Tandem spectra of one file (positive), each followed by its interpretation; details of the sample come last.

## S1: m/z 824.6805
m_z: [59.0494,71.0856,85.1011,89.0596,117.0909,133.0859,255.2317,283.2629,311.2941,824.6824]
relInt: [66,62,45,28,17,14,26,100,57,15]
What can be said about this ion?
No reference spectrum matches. No formula scored well. Low-mass fragments fit 133.0859 C6H13O3+, 117.0909 C6H13O2+, 89.0596 C4H9O2+, 85.1011 C6H13+, 71.0856 C5H11+, 59.0494 C3H7O+. It comes off at 11.1 min.

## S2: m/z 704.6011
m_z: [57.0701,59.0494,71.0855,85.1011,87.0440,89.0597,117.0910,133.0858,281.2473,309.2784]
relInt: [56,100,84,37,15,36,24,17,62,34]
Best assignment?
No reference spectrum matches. Formula candidates: C40H82NO8+ (97% of fragment height). Low-mass fragments fit 133.0858 C6H13O3+, 117.0910 C6H13O2+, 89.0597 C4H9O2+, 87.0440 C4H7O2+, 85.1011 C6H13+, 71.0855 C5H11+, 59.0494 C3H7O+, 57.0701 C4H9+. It comes off at 11.1 min.

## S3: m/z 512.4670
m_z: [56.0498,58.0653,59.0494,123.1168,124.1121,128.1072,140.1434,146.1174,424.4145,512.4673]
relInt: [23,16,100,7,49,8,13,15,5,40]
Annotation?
Best ion formula, uncertain: C31H62NO4+. It comes off at 11.1 min.
Fragment ions: 512.4673 precursor; 424.4145 C27H54NO2+; 146.1174 C7H16NO2+; 140.1434 C9H18N+; 128.1072 C7H14NO+; 124.1121 C8H14N+; 123.1168 C9H15+; 59.0494 C3H7O+; 58.0653 C3H8N+; 56.0498 C3H6N+

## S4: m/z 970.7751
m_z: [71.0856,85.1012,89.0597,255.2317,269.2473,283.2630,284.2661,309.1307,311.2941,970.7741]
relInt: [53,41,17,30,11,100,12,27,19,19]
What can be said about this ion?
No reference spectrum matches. No formula scored well. Low-mass fragments fit 89.0597 C4H9O2+, 85.1012 C6H13+, 71.0856 C5H11+. It comes off at 11.3 min.

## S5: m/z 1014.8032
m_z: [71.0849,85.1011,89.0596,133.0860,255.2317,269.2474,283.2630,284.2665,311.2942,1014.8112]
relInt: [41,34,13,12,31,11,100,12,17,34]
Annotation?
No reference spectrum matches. No formula scored well. Low-mass fragments fit 133.0860 C6H13O3+, 89.0596 C4H9O2+, 85.1011 C6H13+. It comes off at 11.2 min.

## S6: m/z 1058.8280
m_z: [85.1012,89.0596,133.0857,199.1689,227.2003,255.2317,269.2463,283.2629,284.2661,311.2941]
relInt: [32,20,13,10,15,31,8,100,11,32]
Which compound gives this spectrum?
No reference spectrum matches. No formula scored well. Low-mass fragments fit 133.0857 C6H13O3+, 89.0596 C4H9O2+, 85.1012 C6H13+. It comes off at 11.2 min.

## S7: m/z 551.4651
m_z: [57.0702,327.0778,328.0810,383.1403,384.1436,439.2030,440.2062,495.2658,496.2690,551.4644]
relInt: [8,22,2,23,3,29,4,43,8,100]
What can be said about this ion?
Best ion formula, uncertain: C32H64NaO5+. This ion alone may not settle the call. Much of the strong signal is not assigned to this ion. It comes off at 11.2 min.

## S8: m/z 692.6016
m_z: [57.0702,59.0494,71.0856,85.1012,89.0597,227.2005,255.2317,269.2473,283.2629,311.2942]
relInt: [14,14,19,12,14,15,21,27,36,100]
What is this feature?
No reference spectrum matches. Formula candidates: C39H82NO8+ (87% of fragment height). Low-mass fragments fit 89.0597 C4H9O2+, 85.1012 C6H13+, 71.0856 C5H11+, 59.0494 C3H7O+, 57.0702 C4H9+. It comes off at 11.3 min.

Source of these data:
Source given for the study: built environment
MS platform: Q Exactive
Preparation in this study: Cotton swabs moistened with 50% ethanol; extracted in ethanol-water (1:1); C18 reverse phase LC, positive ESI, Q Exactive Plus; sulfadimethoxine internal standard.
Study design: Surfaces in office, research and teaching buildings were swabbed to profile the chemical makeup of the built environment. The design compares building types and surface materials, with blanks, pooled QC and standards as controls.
Setting: office building
Method: C18 positive ESI Q Exactive Plus
Surface location: microwave handle
Extract: 50% ethanol
Material: metal surface swab
Data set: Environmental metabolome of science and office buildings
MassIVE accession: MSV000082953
